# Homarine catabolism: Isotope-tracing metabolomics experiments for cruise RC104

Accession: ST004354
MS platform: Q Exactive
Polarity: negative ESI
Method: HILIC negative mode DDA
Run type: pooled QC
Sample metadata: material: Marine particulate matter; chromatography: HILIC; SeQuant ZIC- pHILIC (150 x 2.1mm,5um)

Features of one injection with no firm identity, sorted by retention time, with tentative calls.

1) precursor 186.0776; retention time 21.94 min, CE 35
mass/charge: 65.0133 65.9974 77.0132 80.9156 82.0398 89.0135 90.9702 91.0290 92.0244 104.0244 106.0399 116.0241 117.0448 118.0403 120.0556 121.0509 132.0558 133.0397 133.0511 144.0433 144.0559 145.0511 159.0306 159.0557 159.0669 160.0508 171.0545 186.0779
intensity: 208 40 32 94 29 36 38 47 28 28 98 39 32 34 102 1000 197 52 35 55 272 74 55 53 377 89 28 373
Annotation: Composition C9H8N5-; not identified further. This scan alone may not settle the call.

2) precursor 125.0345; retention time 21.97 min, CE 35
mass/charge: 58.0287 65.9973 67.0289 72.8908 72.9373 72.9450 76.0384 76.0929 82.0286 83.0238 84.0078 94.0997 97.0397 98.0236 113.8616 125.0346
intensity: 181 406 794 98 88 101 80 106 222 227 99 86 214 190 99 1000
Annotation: Precursor loses HCN to 98.0236, CO to 97.0397, C2H2O to 83.0238, HNCO to 82.0286.

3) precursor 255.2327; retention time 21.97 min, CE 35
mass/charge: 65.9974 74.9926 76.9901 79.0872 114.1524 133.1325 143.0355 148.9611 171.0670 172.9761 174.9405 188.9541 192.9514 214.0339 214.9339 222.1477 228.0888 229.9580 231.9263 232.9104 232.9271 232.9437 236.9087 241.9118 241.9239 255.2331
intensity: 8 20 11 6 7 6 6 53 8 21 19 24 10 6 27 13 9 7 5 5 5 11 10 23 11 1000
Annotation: Best ion formula, uncertain: C16H31O2-.
